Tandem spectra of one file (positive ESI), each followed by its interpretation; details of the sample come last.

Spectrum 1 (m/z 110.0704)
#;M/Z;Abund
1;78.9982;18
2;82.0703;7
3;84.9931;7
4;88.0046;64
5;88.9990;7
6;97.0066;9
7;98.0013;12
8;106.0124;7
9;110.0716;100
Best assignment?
Composition C5H8N3+; not identified further. A better scan would help confirm this. Retention 542 s.

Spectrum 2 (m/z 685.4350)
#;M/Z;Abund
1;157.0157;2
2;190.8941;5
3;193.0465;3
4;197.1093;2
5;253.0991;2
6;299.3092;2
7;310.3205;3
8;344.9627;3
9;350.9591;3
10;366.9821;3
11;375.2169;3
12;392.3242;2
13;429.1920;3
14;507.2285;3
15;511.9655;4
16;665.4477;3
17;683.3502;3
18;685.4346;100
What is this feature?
Ion formula probably C42H63NaO4P+. A better scan would help confirm this. Retention 575 s.

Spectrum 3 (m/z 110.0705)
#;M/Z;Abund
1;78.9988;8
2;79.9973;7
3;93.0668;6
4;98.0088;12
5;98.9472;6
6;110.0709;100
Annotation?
Ion formula probably C5H8N3+. A better scan would help confirm this. Retention 589 s.

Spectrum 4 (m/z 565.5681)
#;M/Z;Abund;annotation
1;95.0849;3;
2;281.2957;25;C18H37N2+
3;282.2794;100;C18H36NO+
4;283.2834;21;
5;299.3072;37;
6;300.3081;4;
7;309.3268;20;C20H41N2+
8;310.3106;93;C20H40NO+
9;311.3112;12;
10;312.3151;2;
11;327.3368;41;C20H43N2O+
12;328.3389;12;
13;565.5680;69;C36H73N2O2+ precursor
Best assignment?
Likely N-[2-(hexadecanoylamino)ethyl]octadecanamide, CCCCCCCCCCCCCCCCCC(=O)NCCNC(=O)CCCCCCCCCCCCCCC or a close isomer (C36H72N2O2, [M+H]+). Class: Fatty Acyls. Estimated probability 0.73. Retention 571 s.
Structure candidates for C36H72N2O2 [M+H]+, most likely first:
N-[2-(hexadecanoylamino)ethyl]octadecanamide, CCCCCCCCCCCCCCCCCC(=O)NCCNC(=O)CCCCCCCCCCCCCCC, p=73%
none of these, p=27%

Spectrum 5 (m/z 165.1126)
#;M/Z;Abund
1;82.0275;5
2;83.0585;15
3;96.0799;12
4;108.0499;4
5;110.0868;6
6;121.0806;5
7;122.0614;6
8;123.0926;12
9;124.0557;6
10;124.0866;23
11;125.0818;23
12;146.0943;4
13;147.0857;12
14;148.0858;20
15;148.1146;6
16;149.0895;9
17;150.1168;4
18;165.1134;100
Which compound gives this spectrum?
Composition C8H13N4+; not identified further. A better scan would help confirm this. Retention 599 s.

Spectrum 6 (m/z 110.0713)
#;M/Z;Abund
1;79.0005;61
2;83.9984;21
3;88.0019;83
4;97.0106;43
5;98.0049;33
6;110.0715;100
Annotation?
Ion C5H8N3+, likely [M+H]+ of C5H7N3; structure open. Retention 576 s.

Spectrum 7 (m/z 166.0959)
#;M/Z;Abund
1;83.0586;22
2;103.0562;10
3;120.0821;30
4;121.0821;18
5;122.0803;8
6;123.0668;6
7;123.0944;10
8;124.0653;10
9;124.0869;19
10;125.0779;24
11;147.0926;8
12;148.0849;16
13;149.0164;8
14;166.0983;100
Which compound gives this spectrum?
Neutral losses: H2O to 148.0849. Fragments with one fitting formula: 122.0803 C4H12NO3+. No confident formula. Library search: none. Retention 567 s.

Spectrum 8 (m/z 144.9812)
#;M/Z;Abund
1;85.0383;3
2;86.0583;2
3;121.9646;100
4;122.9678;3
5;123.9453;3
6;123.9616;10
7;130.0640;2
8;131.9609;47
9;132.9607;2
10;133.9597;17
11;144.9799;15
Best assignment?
Likely inorganic or metal-containing ion. Estimated probability 0.80. Retention 590 s.

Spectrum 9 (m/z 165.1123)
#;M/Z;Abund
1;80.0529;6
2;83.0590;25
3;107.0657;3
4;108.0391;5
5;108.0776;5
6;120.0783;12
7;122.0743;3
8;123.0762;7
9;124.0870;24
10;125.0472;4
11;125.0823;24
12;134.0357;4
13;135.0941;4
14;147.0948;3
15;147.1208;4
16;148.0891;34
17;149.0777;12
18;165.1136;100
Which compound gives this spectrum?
Ion formula probably C8H13N4+. A better scan would help confirm this. Retention 598 s.

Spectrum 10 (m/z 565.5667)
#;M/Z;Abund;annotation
1;281.2950;31;C18H37N2+
2;282.2783;92;C18H36NO+
3;283.2819;16;
4;299.3057;61;C18H39N2O+
5;300.3103;10;
6;309.3250;29;C20H41N2+
7;310.3107;100;C20H40NO+
8;311.3157;21;
9;312.3191;2;
10;327.3361;65;C20H43N2O+
11;328.3391;13;
12;547.5579;5;C36H71N2O+ (H2O lost)
13;565.5663;90;C36H73N2O2+ precursor
What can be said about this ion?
Likely N-[2-(hexadecanoylamino)ethyl]octadecanamide, CCCCCCCCCCCCCCCCCC(=O)NCCNC(=O)CCCCCCCCCCCCCCC or a close isomer (C36H72N2O2, [M+H]+). Class: Fatty Acyls. Estimated probability 0.73. Retention 573 s.
Structure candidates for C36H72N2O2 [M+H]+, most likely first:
N-[2-(hexadecanoylamino)ethyl]octadecanamide, CCCCCCCCCCCCCCCCCC(=O)NCCNC(=O)CCCCCCCCCCCCCCC, p=73%
none of these, p=27%

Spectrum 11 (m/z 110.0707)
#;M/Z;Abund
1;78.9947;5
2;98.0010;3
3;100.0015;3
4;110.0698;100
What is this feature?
Ion formula probably C5H8N3+. Retention 595 s.

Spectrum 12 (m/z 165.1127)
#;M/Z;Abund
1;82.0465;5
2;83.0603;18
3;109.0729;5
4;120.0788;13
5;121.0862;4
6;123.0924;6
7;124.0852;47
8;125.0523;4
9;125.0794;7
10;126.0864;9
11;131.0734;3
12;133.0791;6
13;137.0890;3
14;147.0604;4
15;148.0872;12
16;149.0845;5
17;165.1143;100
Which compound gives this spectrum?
Ion formula probably C8H13N4+. A better scan would help confirm this. Retention 597 s.

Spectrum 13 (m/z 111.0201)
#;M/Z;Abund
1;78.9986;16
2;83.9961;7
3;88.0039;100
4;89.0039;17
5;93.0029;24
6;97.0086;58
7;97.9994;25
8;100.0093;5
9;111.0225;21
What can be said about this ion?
Ion formula probably C2H8O3P+. A better scan would help confirm this. Much of the strong signal is not assigned to this ion. Retention 541 s.

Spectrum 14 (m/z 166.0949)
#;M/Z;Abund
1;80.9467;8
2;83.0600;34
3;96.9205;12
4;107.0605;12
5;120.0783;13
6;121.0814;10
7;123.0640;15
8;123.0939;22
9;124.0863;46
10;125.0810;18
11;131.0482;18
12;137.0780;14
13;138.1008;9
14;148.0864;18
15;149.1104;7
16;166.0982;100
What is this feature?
Neutral losses: CO to 138.1008. Fragments with one fitting formula: 83.0600 C4H7N2+. No confident formula. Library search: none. Retention 568 s.

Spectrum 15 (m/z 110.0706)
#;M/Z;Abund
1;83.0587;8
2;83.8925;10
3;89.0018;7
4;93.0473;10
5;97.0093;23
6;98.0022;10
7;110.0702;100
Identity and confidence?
Ion formula probably C5H8N3+. A better scan would help confirm this. Retention 595 s.

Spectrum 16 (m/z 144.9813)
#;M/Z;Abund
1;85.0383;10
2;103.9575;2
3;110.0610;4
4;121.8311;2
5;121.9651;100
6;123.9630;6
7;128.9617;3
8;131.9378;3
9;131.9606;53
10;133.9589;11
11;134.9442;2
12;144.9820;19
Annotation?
Likely inorganic or metal-containing ion. Estimated probability 0.80. Retention 589 s.

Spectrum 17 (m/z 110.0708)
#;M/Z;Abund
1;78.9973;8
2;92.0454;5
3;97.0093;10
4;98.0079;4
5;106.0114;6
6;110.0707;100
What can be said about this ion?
Ion C5H8N3+, likely [M+H]+ of C5H7N3; structure open. Retention 594 s.

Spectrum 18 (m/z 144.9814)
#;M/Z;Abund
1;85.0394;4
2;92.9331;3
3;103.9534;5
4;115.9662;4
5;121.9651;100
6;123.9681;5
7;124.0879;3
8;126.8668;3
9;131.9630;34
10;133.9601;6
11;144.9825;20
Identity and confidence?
Likely inorganic or metal-containing ion. Estimated probability 0.80. Retention 588 s.

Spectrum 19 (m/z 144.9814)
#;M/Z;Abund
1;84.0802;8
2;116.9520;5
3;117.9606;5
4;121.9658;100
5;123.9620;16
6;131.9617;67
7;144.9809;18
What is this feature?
Likely inorganic or metal-containing ion. Estimated probability 0.80. Retention 555 s.

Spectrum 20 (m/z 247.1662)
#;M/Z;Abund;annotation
1;80.9396;6;
2;107.9669;12;
3;110.0688;14;
4;124.0375;10;
5;124.0870;100;
6;125.0827;12;
7;135.0888;10;
8;147.0001;8;
9;148.0905;15;
10;167.9814;12;
11;186.0092;8;
12;187.1047;9;
13;193.1183;14;C7H17N2O4+ (C4H6 lost)
14;202.1013;8;
15;205.0943;9;
16;206.1467;10;
17;207.1397;12;
18;247.1628;10;C11H23N2O4+ precursor
What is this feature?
Ion formula probably C11H23N2O4+. Estimated probability 0.60. Retention 592 s.

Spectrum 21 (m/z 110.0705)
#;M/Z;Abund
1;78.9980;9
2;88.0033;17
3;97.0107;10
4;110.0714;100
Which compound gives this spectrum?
Ion C5H8N3+, likely [M+H]+ of C5H7N3; structure open. Retention 543 s.

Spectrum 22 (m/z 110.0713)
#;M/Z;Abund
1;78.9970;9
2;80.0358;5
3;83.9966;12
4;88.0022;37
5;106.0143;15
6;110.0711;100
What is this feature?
Ion formula probably C5H8N3+. Retention 593 s.

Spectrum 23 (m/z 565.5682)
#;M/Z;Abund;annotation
1;281.2951;28;C18H37N2+
2;282.2795;100;C18H36NO+
3;283.2835;17;
4;299.3065;52;C18H39N2O+
5;300.3047;12;
6;309.3249;24;C20H41N2+
7;310.3118;85;C20H40NO+
8;311.3140;16;
9;312.3173;2;
10;327.3372;46;C20H43N2O+
11;328.3376;7;
12;547.5521;3;
13;565.5671;80;C36H73N2O2+ precursor
Best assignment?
Likely N-[2-(hexadecanoylamino)ethyl]octadecanamide, CCCCCCCCCCCCCCCCCC(=O)NCCNC(=O)CCCCCCCCCCCCCCC or a close isomer (C36H72N2O2, [M+H]+). Class: Fatty Acyls. Estimated probability 0.73. Retention 572 s.
Structure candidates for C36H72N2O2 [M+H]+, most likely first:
N-[2-(hexadecanoylamino)ethyl]octadecanamide, CCCCCCCCCCCCCCCCCC(=O)NCCNC(=O)CCCCCCCCCCCCCCC, p=73%
none of these, p=27%

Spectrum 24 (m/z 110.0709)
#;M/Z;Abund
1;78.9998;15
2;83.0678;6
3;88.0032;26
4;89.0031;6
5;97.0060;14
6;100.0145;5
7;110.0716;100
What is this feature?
Composition C5H8N3+; not identified further. A better scan would help confirm this. Retention 577 s.

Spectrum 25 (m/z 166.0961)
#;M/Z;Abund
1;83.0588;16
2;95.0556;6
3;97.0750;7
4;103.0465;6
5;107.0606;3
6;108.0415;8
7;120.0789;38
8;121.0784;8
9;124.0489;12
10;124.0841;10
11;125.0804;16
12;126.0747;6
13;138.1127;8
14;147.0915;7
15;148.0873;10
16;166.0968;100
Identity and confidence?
Ion formula probably C8H12N3O+. A better scan would help confirm this. Retention 569 s.

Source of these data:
Species named by the depositors: Homo sapiens
MS platform: maXis
Material: culture supernatant
Strain: Lactobacillus crispatus EX533959VC06
Method: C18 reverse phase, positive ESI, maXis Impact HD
Medium: reinforced clostridial medium
Extract: SPE, 100% methanol elution
Setting: aerobic
Study: HMP cultures full set
Tags: bacteria, cultures, gut
